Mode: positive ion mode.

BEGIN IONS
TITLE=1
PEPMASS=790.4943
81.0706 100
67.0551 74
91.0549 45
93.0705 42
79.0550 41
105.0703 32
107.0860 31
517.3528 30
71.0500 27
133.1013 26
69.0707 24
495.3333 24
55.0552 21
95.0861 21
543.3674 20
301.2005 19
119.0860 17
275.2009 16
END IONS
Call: Fragments with one fitting formula: 133.1013 C10H13+, 119.0860 C9H11+, 107.0860 C8H11+, 105.0703 C8H9+, 95.0861 C7H11+, 93.0705 C7H9+, 91.0549 C7H7+. Formula: undetermined. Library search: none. Collision energy 27.5.

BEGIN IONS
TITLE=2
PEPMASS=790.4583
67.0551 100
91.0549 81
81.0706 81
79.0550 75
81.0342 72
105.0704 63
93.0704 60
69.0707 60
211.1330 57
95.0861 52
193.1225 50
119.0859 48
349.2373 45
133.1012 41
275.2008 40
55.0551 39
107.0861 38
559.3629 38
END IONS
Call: Fragments with one fitting formula: 133.1012 C10H13+, 119.0859 C9H11+, 107.0861 C8H11+, 105.0704 C8H9+, 95.0861 C7H11+, 93.0704 C7H9+, 91.0549 C7H7+, 81.0706 C6H9+. Formula: undetermined. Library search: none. Collision energy 27.5.

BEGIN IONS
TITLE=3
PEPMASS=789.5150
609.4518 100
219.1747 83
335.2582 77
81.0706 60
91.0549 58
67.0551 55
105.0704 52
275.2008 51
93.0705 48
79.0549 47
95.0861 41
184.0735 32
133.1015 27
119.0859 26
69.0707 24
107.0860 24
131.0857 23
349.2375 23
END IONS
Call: Precursor loses C6H12O6 to 609.4518. Fragments with one fitting formula: 133.1015 C10H13+, 131.0857 C10H11+, 119.0859 C9H11+, 107.0860 C8H11+, 105.0704 C8H9+, 95.0861 C7H11+, 93.0705 C7H9+, 91.0549 C7H7+, 81.0706 C6H9+. Formula: undetermined. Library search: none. Collision energy 27.5.

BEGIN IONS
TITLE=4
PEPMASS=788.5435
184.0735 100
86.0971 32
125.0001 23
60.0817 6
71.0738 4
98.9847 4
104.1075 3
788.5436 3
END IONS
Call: Likely the lipid PS 36:2 (C42H78NO10P, [M+H]+). Collision energy 27.5.
Fragment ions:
- 60.0817 C3H10N+
- 86.0971 C5H12N+
- 98.9847 H4O4P+
- 125.0001 C2H6O4P+
- 184.0735 C5H15NO4P+
- 788.5436 precursor

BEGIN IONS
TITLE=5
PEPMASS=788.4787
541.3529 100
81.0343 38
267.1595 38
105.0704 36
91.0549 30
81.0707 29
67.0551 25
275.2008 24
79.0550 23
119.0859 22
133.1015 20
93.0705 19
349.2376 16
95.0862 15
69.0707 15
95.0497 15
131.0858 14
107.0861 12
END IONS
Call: Fragments with one fitting formula: 133.1015 C10H13+, 131.0858 C10H11+, 119.0859 C9H11+, 107.0861 C8H11+, 105.0704 C8H9+, 95.0862 C7H11+, 95.0497 C6H7O+, 93.0705 C7H9+, 91.0549 C7H7+. Formula: undetermined. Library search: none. Collision energy 27.5.

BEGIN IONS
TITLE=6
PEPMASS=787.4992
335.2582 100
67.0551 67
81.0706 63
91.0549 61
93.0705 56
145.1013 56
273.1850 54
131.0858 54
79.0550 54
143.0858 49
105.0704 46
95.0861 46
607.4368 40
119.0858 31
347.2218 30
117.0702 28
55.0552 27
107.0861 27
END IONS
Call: Precursor loses C6H12O6 to 607.4368. Fragments with one fitting formula: 145.1013 C11H13+, 143.0858 C11H11+, 131.0858 C10H11+, 119.0858 C9H11+, 117.0702 C9H9+, 107.0861 C8H11+, 105.0704 C8H9+, 95.0861 C7H11+, 93.0705 C7H9+, 91.0549 C7H7+. Formula: undetermined. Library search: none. Collision energy 27.5.

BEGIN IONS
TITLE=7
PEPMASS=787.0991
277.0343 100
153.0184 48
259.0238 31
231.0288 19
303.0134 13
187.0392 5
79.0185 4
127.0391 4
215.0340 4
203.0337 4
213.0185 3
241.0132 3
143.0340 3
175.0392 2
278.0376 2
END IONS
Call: Ion C34H27O22+, likely [M+H]+ of C34H26O22; structure open. Collision energy 27.5.
Fragment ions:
- 79.0185 C5H3O+
- 127.0391 C6H7O3+
- 153.0184 C7H5O4+
- 187.0392 C11H7O3+
- 231.0288 C12H7O5+
- 259.0238 C13H7O6+
- 277.0343 C13H9O7+
Ranked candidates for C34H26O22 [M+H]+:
- 11% Tellimagrandin I, O=C(OC1C(O)OC2COC(=O)c3cc(O)c(O)c(O)c3-c3c(cc(O)c(O)c3O)C(=O)OC2C1OC(=O)c1cc(O)c(O)c(O)c1)c1cc(O)c(O)c(O)c1
- 4% O=C(OCC1OC(OC(=O)c2cc(O)c(O)c(O)c2)C(O)C2OC(=O)c3cc(O)c(O)c(O)c3-c3c(cc(O)c(O)c3O)C(=O)OC12)c1cc(O)c(O)c(O)c1
- 85% not listed

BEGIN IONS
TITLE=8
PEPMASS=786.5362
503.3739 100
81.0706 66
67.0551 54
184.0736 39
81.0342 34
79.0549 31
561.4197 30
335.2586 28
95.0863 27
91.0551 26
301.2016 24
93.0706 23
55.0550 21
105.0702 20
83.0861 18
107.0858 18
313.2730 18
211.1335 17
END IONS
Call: Fragments with one fitting formula: 107.0858 C8H11+, 105.0702 C8H9+, 93.0706 C7H9+, 83.0861 C6H11+, 81.0706 C6H9+, 79.0549 C6H7+. Formula: undetermined. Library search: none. Collision energy 27.5.

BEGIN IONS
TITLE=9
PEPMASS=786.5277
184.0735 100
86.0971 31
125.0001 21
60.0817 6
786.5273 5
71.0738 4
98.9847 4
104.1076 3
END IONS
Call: Likely the lipid PC 34:4;O2 (C42H76NO10P, [M+H]+). Collision energy 27.5.
Fragment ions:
- 60.0817 C3H10N+
- 86.0971 C5H12N+
- 125.0001 C2H6O4P+
- 184.0735 C5H15NO4P+
- 786.5273 precursor

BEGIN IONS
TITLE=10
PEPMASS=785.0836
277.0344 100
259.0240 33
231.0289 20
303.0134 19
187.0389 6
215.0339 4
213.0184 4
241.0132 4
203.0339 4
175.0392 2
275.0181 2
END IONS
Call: Ion C34H25O22+, likely [M+H]+ of C34H24O22; structure open. Class: Tannins. Collision energy 27.5.
Fragment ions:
- 187.0389 C11H7O3+
- 203.0339 C11H7O4+
- 215.0339 C12H7O4+
- 231.0289 C12H7O5+
- 259.0240 C13H7O6+
- 277.0344 C13H9O7+
Ranked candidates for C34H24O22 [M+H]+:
- 30% Pedunculagin, O=C1OCC2OC(O)C3OC(=O)c4cc(O)c(O)c(O)c4-c4c(cc(O)c(O)c4O)C(=O)OC3C2OC(=O)c2cc(O)c(O)c(O)c2-c2c1cc(O)c(O)c2O
- 70% not listed

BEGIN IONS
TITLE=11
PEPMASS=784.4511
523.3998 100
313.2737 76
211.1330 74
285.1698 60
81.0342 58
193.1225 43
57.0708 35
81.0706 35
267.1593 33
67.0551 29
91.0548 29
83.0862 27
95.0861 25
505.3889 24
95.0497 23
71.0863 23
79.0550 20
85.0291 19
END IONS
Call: Tentatively the lipid SQDG 28:2;O2 (C37H66O14S, [M+NH4]+). Collision energy 27.5.
Fragment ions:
- 57.0708 C4H9+
- 67.0551 C5H7+
- 71.0863 C5H11+
- 79.0550 C6H7+
- 81.0342 C5H5O+
- 81.0706 C6H9+
- 83.0862 C6H11+
- 85.0291 C4H5O2+
- 91.0548 C7H7+
- 95.0497 C6H7O+
- 95.0861 C7H11+
- 193.1225 C12H17O2+
- 211.1330 C12H19O3+
- 267.1593 C15H23O4+
- 285.1698 C15H25O5+
- 313.2737 C19H37O3+
- 505.3889 C31H53O5+
- 523.3998 C31H55O6+

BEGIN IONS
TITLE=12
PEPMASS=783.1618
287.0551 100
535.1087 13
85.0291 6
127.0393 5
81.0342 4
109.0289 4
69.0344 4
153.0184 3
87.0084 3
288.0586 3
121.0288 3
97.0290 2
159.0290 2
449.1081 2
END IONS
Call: Best ion formula, uncertain: C33H35O22+. Collision energy 27.5.
Fragment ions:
- 81.0342 C5H5O+
- 85.0291 C4H5O2+
- 109.0289 C6H5O2+
- 127.0393 C6H7O3+
- 287.0551 C15H11O6+
- 535.1087 C24H23O14+

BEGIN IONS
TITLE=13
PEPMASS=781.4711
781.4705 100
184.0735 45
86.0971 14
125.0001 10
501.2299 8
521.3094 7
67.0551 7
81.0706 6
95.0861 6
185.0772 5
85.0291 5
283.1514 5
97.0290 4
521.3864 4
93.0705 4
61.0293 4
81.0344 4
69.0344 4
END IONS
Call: Fragments with one fitting formula: 97.0290 C5H5O2+, 95.0861 C7H11+, 93.0705 C7H9+, 86.0971 C5H12N+. Formula: undetermined. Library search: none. Collision energy 27.5.

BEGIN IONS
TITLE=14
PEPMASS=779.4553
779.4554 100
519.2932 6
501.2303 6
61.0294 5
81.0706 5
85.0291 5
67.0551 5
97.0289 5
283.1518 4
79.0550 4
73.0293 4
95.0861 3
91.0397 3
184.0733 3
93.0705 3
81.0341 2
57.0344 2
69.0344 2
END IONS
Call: Fragments with one fitting formula: 97.0289 C5H5O2+, 95.0861 C7H11+, 93.0705 C7H9+, 91.0397 C3H7O3+, 85.0291 C4H5O2+, 81.0341 C5H5O+. Formula: undetermined. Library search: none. Collision energy 27.5.

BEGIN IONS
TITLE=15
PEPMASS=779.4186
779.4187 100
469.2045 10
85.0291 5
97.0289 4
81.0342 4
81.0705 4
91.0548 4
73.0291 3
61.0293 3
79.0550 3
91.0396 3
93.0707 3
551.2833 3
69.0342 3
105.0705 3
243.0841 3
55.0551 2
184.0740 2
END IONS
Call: Fragments with one fitting formula: 105.0705 C8H9+, 97.0289 C5H5O2+, 91.0548 C7H7+, 91.0396 C3H7O3+, 85.0291 C4H5O2+, 81.0705 C6H9+, 81.0342 C5H5O+. Formula: undetermined. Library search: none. Collision energy 27.5.

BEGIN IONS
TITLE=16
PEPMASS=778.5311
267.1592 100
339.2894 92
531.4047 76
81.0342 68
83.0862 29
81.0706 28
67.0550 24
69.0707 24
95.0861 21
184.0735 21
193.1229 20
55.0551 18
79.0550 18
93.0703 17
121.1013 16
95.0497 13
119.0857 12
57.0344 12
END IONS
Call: Fragments with one fitting formula: 121.1013 C9H13+, 119.0857 C9H11+, 95.0861 C7H11+, 95.0497 C6H7O+, 93.0703 C7H9+, 83.0862 C6H11+, 81.0706 C6H9+, 81.0342 C5H5O+. Formula: undetermined. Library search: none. Collision energy 27.5.

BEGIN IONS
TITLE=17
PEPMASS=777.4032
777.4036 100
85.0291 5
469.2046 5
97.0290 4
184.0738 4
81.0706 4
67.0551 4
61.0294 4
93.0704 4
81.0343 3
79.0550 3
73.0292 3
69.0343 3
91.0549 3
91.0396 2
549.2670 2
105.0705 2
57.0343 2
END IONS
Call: Fragments with one fitting formula: 105.0705 C8H9+, 97.0290 C5H5O2+, 93.0704 C7H9+, 91.0549 C7H7+, 91.0396 C3H7O3+, 85.0291 C4H5O2+. Formula: undetermined. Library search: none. Collision energy 27.5.

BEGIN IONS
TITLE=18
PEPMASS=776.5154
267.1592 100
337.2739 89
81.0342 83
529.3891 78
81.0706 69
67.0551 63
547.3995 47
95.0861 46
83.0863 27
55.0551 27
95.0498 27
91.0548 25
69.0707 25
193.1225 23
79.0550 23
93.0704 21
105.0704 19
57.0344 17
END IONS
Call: Fragments with one fitting formula: 105.0704 C8H9+, 95.0861 C7H11+, 95.0498 C6H7O+, 93.0704 C7H9+, 91.0548 C7H7+. Formula: undetermined. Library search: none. Collision energy 27.5.

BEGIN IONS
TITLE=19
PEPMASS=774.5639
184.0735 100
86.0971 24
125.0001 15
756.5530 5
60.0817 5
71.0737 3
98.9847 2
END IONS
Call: Ion C42H81NO9P+, likely [M+H]+ of C42H80NO9P; structure open. Class: Glycerophospholipids. Collision energy 27.5.
Fragment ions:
- 60.0817 C3H10N+
- 86.0971 C5H12N+
- 125.0001 C2H6O4P+
- 184.0735 C5H15NO4P+
- 756.5530 C42H79NO8P+ (loss of H2O)

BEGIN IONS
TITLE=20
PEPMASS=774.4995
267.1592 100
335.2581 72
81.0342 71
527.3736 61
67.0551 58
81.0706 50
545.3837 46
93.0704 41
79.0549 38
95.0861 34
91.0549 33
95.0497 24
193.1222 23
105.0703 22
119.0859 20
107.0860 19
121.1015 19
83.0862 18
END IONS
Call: Fragments with one fitting formula: 121.1015 C9H13+, 119.0859 C9H11+, 107.0860 C8H11+, 105.0703 C8H9+, 95.0861 C7H11+, 95.0497 C6H7O+, 93.0704 C7H9+, 91.0549 C7H7+, 83.0862 C6H11+, 81.0706 C6H9+, 81.0342 C5H5O+. Formula: undetermined. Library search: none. Collision energy 27.5.

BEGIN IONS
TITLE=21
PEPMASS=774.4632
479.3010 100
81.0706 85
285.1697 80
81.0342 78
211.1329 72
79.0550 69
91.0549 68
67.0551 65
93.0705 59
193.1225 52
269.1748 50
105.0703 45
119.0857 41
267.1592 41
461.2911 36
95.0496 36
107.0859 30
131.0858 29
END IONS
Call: Ion C39H68NO14+, likely [M+NH4]+ of C39H64O14; structure open. Collision energy 27.5.
Fragment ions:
- 67.0551 C5H7+
- 79.0550 C6H7+
- 81.0342 C5H5O+
- 81.0706 C6H9+
- 91.0549 C7H7+
- 93.0705 C7H9+
- 95.0496 C6H7O+
- 105.0703 C8H9+
- 107.0859 C8H11+
- 119.0857 C9H11+
- 131.0858 C10H11+
- 193.1225 C12H17O2+
- 211.1329 C12H19O3+
- 267.1592 C15H23O4+
- 269.1748 C15H25O4+
- 285.1697 C15H25O5+
- 461.2911 C27H41O6+
- 479.3010 C27H43O7+

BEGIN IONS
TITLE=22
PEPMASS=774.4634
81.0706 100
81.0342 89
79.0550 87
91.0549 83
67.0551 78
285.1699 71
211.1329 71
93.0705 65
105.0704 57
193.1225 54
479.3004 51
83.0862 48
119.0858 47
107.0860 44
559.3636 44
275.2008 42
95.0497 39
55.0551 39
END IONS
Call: Ion C39H68NO14+, likely [M+NH4]+ of C39H64O14; structure open. Collision energy 27.5.
Fragment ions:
- 55.0551 C4H7+
- 67.0551 C5H7+
- 79.0550 C6H7+
- 81.0342 C5H5O+
- 81.0706 C6H9+
- 83.0862 C6H11+
- 91.0549 C7H7+
- 93.0705 C7H9+
- 95.0497 C6H7O+
- 105.0704 C8H9+
- 107.0860 C8H11+
- 119.0858 C9H11+
- 193.1225 C12H17O2+
- 211.1329 C12H19O3+
- 275.2008 C18H27O2+
- 285.1699 C15H25O5+
- 479.3004 C27H43O7+

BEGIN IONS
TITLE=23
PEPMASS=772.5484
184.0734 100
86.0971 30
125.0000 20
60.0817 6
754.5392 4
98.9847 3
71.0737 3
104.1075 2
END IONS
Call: Likely the lipid PC 34:3;O (C42H78NO9P, [M+H]+). Collision energy 27.5.
Fragment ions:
- 60.0817 C3H10N+
- 86.0971 C5H12N+
- 125.0000 C2H6O4P+
- 184.0734 C5H15NO4P+
- 754.5392 C42H77NO8P+ (loss of H2O)

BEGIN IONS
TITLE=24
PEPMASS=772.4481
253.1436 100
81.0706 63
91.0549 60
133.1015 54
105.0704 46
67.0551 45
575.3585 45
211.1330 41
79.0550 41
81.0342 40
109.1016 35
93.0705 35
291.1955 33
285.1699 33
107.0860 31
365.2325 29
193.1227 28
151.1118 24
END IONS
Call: Ion C39H66NO14+, likely [M+NH4]+ of C39H62O14; structure open. Collision energy 27.5.
Fragment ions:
- 67.0551 C5H7+
- 79.0550 C6H7+
- 81.0342 C5H5O+
- 81.0706 C6H9+
- 91.0549 C7H7+
- 93.0705 C7H9+
- 105.0704 C8H9+
- 107.0860 C8H11+
- 109.1016 C8H13+
- 133.1015 C10H13+
- 151.1118 C10H15O+
- 193.1227 C12H17O2+
- 211.1330 C12H19O3+
- 253.1436 C14H21O4+
- 285.1699 C15H25O5+
- 291.1955 C18H27O3+
- 365.2325 C21H33O5+
- 575.3585 C33H51O8+

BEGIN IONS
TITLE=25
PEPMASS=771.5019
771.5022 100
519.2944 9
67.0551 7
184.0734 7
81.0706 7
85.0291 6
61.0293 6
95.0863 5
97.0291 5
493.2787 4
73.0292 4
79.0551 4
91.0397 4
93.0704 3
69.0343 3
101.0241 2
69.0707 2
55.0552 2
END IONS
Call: Fragments with one fitting formula: 101.0241 C4H5O3+, 97.0291 C5H5O2+, 93.0704 C7H9+, 91.0397 C3H7O3+, 85.0291 C4H5O2+, 81.0706 C6H9+. Formula: undetermined. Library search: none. Collision energy 27.5.

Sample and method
Organism listed for the study: Rosa multiflora
Instrument: Q Exactive
Project: Reference metabolome of Rosa multiflora, several tissues, redundant spectra removed
